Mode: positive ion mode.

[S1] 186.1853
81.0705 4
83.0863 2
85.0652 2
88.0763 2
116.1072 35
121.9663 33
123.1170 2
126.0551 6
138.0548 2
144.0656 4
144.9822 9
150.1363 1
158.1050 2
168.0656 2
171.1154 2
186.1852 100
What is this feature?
C11H24NO+; most likely C11H23NO as [M+H]+. No structure assigned. Retention time: 10.4 min.

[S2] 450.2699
81.0705 14 C6H9+
83.0861 13 C6H11+
93.0704 10 C7H9+
95.0860 10 C7H11+
97.0653 12 C6H9O+
97.1016 17 C7H13+
107.0859 17 C8H11+
111.0444 13 C6H7O2+
111.0808 29 C7H11O+
119.0857 9 C9H11+
121.1013 14 C9H13+
125.0597 11 C7H9O2+
125.0962 36 C8H13O+
135.0804 13 C9H11O+
139.1116 11 C9H15O+
143.0703 42 C7H11O3+
175.0965 14 C8H15O4+
189.1120 17 C9H17O4+
199.0961 20 C10H15O4+
201.1120 16 C10H17O4+
203.1273 28 C10H19O4+
227.1269 29
231.1221 44
259.1538 58 C13H23O5+
273.1694 29 C14H25O5+
401.1950 11
415.2334 100 C21H35O8+ (loss of H2O + NH3)
433.2226 10
What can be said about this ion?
Ion formula probably C21H40NO9+. Retention time: 10.2 min.

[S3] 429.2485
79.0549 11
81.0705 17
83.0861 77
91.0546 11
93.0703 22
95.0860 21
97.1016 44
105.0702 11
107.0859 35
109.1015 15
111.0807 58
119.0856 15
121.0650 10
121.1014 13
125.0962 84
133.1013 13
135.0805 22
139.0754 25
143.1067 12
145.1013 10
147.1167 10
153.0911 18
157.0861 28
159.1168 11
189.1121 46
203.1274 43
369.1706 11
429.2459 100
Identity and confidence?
Tentative formulas, best first: C22H37O8+ 0.90. If C22H37O8+: peaks explained: 203.1274 C10H19O4+, 189.1121 C9H17O4+, 159.1168 C12H15+, 157.0861 C8H13O3+, 153.0911 C9H13O2+, 147.1167 C11H15+, 145.1013 C11H13+, 143.1067 C8H15O2+, 139.0754 C8H11O2+, 135.0805 C9H11O+, 133.1013 C10H13+, 125.0962 C8H13O+, 121.1014 C9H13+, 121.0650 C8H9O+, 119.0856 C9H11+, 111.0807 C7H11O+, 109.1015 C8H13+, 107.0859 C8H11+, 105.0702 C8H9+, 97.1016 C7H13+, 95.0860 C7H11+, 93.0703 C7H9+, 91.0546 C7H7+, 83.0861 C6H11+, 81.0705 C6H9+, 79.0549 C6H7+. Retention time: 10.4 min.

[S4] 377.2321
81.0705 18 C6H9+
93.0704 36 C7H9+
95.0860 21 C7H11+
107.0859 30 C8H11+
109.1015 39 C8H13+
113.0963 53 C7H13O+
119.0857 25 C9H11+
121.1013 21 C9H13+
133.1012 20 C10H13+
135.1168 49 C10H15+
145.1012 16 C11H13+
147.1168 16 C11H15+
159.1168 15 C12H15+
163.1118 16 C11H15O+
243.1379 14 C16H19O2+
243.2105 17 C18H27+
257.1529 20
257.1891 17
261.2211 40 C18H29O+
271.2049 15
285.1478 17
291.1954 26 C18H27O3+ (loss of C4H6O2)
299.1636 18
299.1997 41
317.1745 16 C19H25O4+ (loss of C3H8O)
317.2104 100
345.1686 27
377.2312 55 precursor
Which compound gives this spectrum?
C22H33O5+; most likely C22H32O5 as [M+H]+. No structure assigned. (p = 0.83). Retention time: 10.3 min.

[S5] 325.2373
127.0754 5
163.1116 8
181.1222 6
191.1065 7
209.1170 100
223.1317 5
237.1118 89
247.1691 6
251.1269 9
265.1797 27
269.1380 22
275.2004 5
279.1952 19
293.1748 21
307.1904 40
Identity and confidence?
Ion formula probably C19H33O4+. Retention time: 10.3 min.

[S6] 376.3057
81.0705 5 C6H9+
83.0861 18 C6H11+
89.0602 5
91.0546 5 C7H7+
93.0703 12 C7H9+
95.0860 15 C7H11+
107.0707 4 C4H11O3+
107.0858 24 C8H11+
109.1015 13 C8H13+
119.0857 12 C9H11+
121.1013 24 C9H13+
125.0962 7 C8H13O+
135.1168 100 C10H15+
149.1325 12 C11H17+
151.0965 5 C6H15O4+
153.1273 8 C10H17O+
191.1793 51 C14H23+
209.1898 8
253.2158 7
Best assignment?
C20H42NO5+; most likely C20H38O5 as [M+NH4]+. No structure assigned. (p = 0.87). Retention time: 10.3 min.

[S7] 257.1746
81.0705 29 C6H9+
83.0861 16 C6H11+
93.0703 14 C7H9+
95.0860 42 C7H11+
97.0652 12 C6H9O+
105.0702 19 C8H9+
107.0858 13 C8H11+
109.1015 18 C8H13+
119.0857 24 C9H11+
121.1012 16 C9H13+
123.0806 14 C8H11O+
133.1012 19 C10H13+
147.1167 40 C11H15+
161.1324 51 C12H17+ (loss of C2H8O4)
165.1274 15 C11H17O+ (loss of C3H8O3)
169.1008 12 C13H13+ (loss of CH12O4)
171.1167 18 C13H15+ (loss of CH10O4)
175.1117 13 C12H15O+ (loss of C2H10O3)
179.1430 34 C12H19O+ (loss of C2H6O3)
183.1168 17
189.1273 24 C13H17O+ (loss of CH8O3)
193.1222 36 C12H17O2+ (loss of C2H8O2)
197.0968 15
197.1324 23
199.1116 21
207.1379 23 C13H19O2+ (loss of CH6O2)
225.1484 14 C13H21O3+ (loss of CH4O)
243.1589 100 C13H23O4+ (loss of CH2)
What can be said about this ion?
Tentatively the lipid FA 13:2;O2 methyl ester (C14H24O4, [M+H]+). (p = 0.54). Retention time: 10.2 min.

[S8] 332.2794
81.0704 4 C6H9+
83.0860 15 C6H11+
93.0703 13 C7H9+
95.0859 43 C7H11+
97.0651 12 C6H9O+
107.0706 5 C4H11O3+
107.0858 27 C8H11+
109.1014 30 C8H13+
119.0856 6 C9H11+
121.1012 24 C9H13+
125.0961 7 C8H13O+
135.1167 100 C10H15+
149.1324 12 C11H17+
151.1480 4 C11H19+
153.1272 31 C10H17O+
191.1792 48
209.1897 11
Best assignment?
C18H38NO4+; most likely C18H34O4 as [M+NH4]+. No structure assigned. (p = 0.89). Retention time: 10.2 min.
Possible structures for C18H34O4 [M+NH4]+ (probability): CC(C)CC(C)(C#CC(C)(CC(C)C)OCCO)OCCO: 0.29 | other: 0.71

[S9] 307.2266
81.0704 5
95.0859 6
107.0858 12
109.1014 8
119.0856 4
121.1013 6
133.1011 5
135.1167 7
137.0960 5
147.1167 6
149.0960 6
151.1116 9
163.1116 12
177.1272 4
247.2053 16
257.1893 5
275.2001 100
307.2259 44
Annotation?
C19H31O3+; most likely C19H30O3 as [M+H]+. No structure assigned. Retention time: 10.3 min.

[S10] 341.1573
81.0705 4 C6H9+
85.0654 29 C5H9O+
93.0703 3 C7H9+
95.0860 4 C7H11+
105.0703 2 C8H9+
107.0858 4 C8H11+
109.0652 2 C7H9O+
109.1015 3 C8H13+
119.0857 3 C9H11+
121.0651 3 C8H9O+
121.1013 3 C9H13+
123.0806 2 C8H11O+
133.1014 3 C10H13+
145.1011 2 C11H13+
149.0961 5 C10H13O+
161.0960 2 C11H13O+
189.0911 2 C12H13O2+
231.1380 3
239.1437 5
257.1534 5
281.1524 2
281.1885 4
285.0941 6
291.1594 3
291.1950 2
299.2002 16
309.1761 2
341.1567 100 precursor
What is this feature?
Ion formula probably C15H26NaO7+. The call may need more than this one scan. (p = 0.58). Retention time: 10.3 min.

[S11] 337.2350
81.0704 7 C6H9+
93.0704 5 C7H9+
95.0859 8 C7H11+
105.0702 5 C8H9+
107.0858 7 C8H11+
109.0651 5 C7H9O+
109.1014 7 C8H13+
119.0857 7 C9H11+
121.1013 7 C9H13+
123.0806 5 C8H11O+
133.1012 6 C10H13+
135.0805 5 C9H11O+
147.1168 5 C11H15+
157.1011 5 C12H13+
171.1167 5 C13H15+
203.1067 5
217.1220 6
219.1376 5
231.1376 6
245.1171 7
245.1536 6
259.1328 11
259.1691 7
287.1642 6
305.1745 9
319.1903 6
319.2266 5
337.2349 100 precursor
Annotation?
C18H34NaO4+; most likely C18H34O4 as [M+Na]+. No structure assigned. Another ion of the same compound would help confirm this. (p = 0.83). Retention time: 10.3 min.

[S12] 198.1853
81.0704 1 C6H9+
83.0860 2 C6H11+
88.0762 1 C4H10NO+
93.0702 2 C7H9+
95.0859 2 C7H11+
97.0651 2 C6H9O+
100.0760 3 C5H10NO+ (loss of C7H14)
107.0858 2 C8H11+ (loss of C4H13NO)
109.1013 1 C8H13+ (loss of C4H11NO)
111.0807 1 C7H11O+ (loss of C5H13N)
111.1170 4 C8H15+ (loss of C4H9NO)
114.0915 20 C6H12NO+ (loss of C6H12)
128.1070 15 C7H14NO+ (loss of C5H10)
135.1167 4 C10H15+ (loss of C2H9NO)
142.1225 10 C8H16NO+ (loss of C4H8)
153.1272 2 C10H17O+ (loss of C2H7N)
156.1382 3 C9H18NO+ (loss of C3H6)
156.1743 1 C10H22N+ (loss of C2H2O)
198.1850 100 precursor
What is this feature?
Tentatively the lipid FA 10:1 amide of dimethylamine (C12H23NO, [M+H]+). (p = 0.55). Retention time: 10.2 min.

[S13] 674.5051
99.0808 6 C6H11O+
101.0964 4 C6H13O+
115.0756 12 C6H11O2+
117.0912 100 C6H13O2+
175.1328 42 C9H19O3+
233.1746 17 C12H25O4+
291.2162 5
Which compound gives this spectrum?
Likely PPG (11), CC(O)COC(C)COC(C)COC(C)COC(C)COC(C)COC(C)COC(C)COC(C)COC(C)COC(C)CO (C33H68O12, [M+NH4]+). Class: Organooxygen compounds. (p = 0.71). Retention time: 10.2 min.
Possible structures for C33H68O12 [M+NH4]+ (probability): PPG (11), CC(O)COC(C)COC(C)COC(C)COC(C)COC(C)COC(C)COC(C)COC(C)COC(C)COC(C)CO: 0.71 | other: 0.29

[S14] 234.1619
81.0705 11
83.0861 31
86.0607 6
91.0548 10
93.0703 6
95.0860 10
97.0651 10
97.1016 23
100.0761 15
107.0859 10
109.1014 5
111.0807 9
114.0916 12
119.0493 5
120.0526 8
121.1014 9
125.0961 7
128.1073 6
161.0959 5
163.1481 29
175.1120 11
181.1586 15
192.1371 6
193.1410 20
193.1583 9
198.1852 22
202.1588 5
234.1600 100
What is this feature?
Losses from the precursor: HCl to 198.1852. By mass alone: 163.1481 C12H19+, 128.1073 C7H14NO+, 125.0961 C8H13O+, 121.1014 C9H13+, 114.0916 C6H12NO+, 111.0807 C7H11O+, 109.1014 C8H13+, 107.0859 C8H11+, 100.0761 C5H10NO+, 97.1016 C7H13+, 97.0651 C6H9O+, 95.0860 C7H11+, 93.0703 C7H9+, 91.0548 C7H7+, 86.0607 C4H8NO+, 83.0861 C6H11+, 81.0705 C6H9+. Retention time: 10.4 min.

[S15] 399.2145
81.0705 5 C6H9+
91.0547 4 C7H7+
93.0703 4 C7H9+
95.0860 6 C7H11+
105.0704 4 C8H9+
107.0859 7 C8H11+
109.0650 4 C7H9O+
109.1015 4 C8H13+
119.0856 5 C9H11+
121.0649 4 C8H9O+
121.1013 4 C9H13+
123.0805 4 C8H11O+
131.0857 4 C10H11+
133.1013 6 C10H13+
135.0806 5 C9H11O+
145.1011 4 C11H13+
147.1168 3 C11H15+
157.1012 5 C12H13+
161.0960 4 C11H13O+
173.0961 4 C12H13O+
175.1114 4 C12H15O+
197.1328 4 C15H17+
203.1067 5 C13H15O2+
215.1065 4 C14H15O2+
339.1935 32 C20H28NaO3+ (loss of C2H4O2)
363.2188 4
367.1937 4
399.2154 100 precursor
Annotation?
Ion formula probably C22H32NaO5+. (p = 0.87). Retention time: 10.4 min.

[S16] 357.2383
81.0705 57 C6H9+
91.0547 46 C7H7+
93.0704 56 C7H9+
95.0860 80 C7H11+
105.0703 49 C8H9+
107.0860 70 C8H11+
109.0651 42 C7H9O+
109.1015 55 C8H13+
119.0858 52 C9H11+
121.1014 51 C9H13+
123.0806 40 C8H11O+
131.0856 42 C10H11+
133.1012 59 C10H13+
135.0804 44 C9H11O+
145.1012 53 C11H13+
149.0963 43 C10H13O+
159.1168 48 C12H15+
173.0965 40 C12H13O+
237.1283 43
240.2323 48 C15H30NO+
255.1709 51 C13H23N2O3+
297.1480 58
297.1844 68
325.1438 53
325.1787 39
325.2127 100 C17H29N2O4+ (loss of CH4O)
339.1955 67
357.2415 49 precursor
What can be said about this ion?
Ion formula probably C18H33N2O5+. The call may need more than this one scan. (p = 0.76). Retention time: 10.4 min.

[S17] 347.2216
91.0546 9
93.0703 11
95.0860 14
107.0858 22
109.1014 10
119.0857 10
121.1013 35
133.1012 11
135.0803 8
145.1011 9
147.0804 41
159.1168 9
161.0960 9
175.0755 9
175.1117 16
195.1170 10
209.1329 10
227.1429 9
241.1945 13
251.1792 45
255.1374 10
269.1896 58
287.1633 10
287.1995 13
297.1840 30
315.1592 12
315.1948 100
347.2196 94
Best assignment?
By mass alone: 161.0960 C11H13O+, 159.1168 C12H15+, 147.0804 C10H11O+, 145.1011 C11H13+, 135.0803 C9H11O+, 133.1012 C10H13+, 121.1013 C9H13+, 119.0857 C9H11+, 109.1014 C8H13+, 107.0858 C8H11+, 95.0860 C7H11+, 93.0703 C7H9+, 91.0546 C7H7+. Retention time: 10.3 min.

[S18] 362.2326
81.0704 12 C6H9+
83.0861 6 C6H11+
85.1017 11 C6H13+
91.0547 7 C7H7+
93.0704 10 C7H9+
95.0860 14 C7H11+
105.0702 6 C8H9+
107.0859 12 C8H11+
109.1014 9 C8H13+
113.0964 23 C7H13O+
119.0857 8 C9H11+
121.1014 12 C9H13+
125.0963 6 C8H13O+
131.0856 7 C10H11+
135.1169 7 C10H15+
139.1117 9 C9H15O+
147.1167 7 C11H15+
149.0962 7 C10H13O+
173.1321 7 C13H17+
185.1170 7 C10H17O3+
277.2161 22 C18H29O2+ (loss of C3H3NO2)
284.2020 8 C19H26NO+ (loss of C2H6O3)
295.2263 18
309.2422 21
327.2534 9
330.2066 100 C20H28NO3+ (loss of CH4O)
331.1756 11
362.2334 51 precursor
Which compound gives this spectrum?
C21H32NO4+; most likely C21H31NO4 as [M+H]+. No structure assigned. (p = 0.83). Retention time: 10.2 min.

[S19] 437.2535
81.0705 10 C6H9+
93.0703 11 C7H9+
95.0860 12 C7H11+
105.0701 10 C8H9+
107.0858 21 C8H11+
109.1014 62 C8H13+
119.0857 13 C9H11+
121.1013 12 C9H13+
135.1168 50 C10H15+
137.0960 27 C9H13O+
145.1012 26 C11H13+
147.1167 62 C11H15+
159.1168 9 C12H15+
163.1117 53 C11H15O+
165.1274 100 C11H17O+
181.1222 20 C11H17O2+
211.1480 10 C16H19+
213.1636 14 C16H21+
231.1742 13 C16H23O+
239.1431 14 C17H19O+
257.1534 22 C17H21O2+
271.2053 26
275.1640 9 C17H23O3+
281.1894 9
289.2159 24
299.2000 29
317.2108 45
335.2215 40 C20H31O4+
What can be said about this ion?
C24H37O7+; most likely C24H36O7 as [M+H]+. No structure assigned. (p = 0.72). Retention time: 10.3 min.

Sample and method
Species named by the depositors: Microbiota
MS platform: Q Exactive
This injection: method: Q Exactive; material: coral reef dissolved organic matter
Data set: 190325 TX CU18 MCSMAC MeOH H20 FA
MassIVE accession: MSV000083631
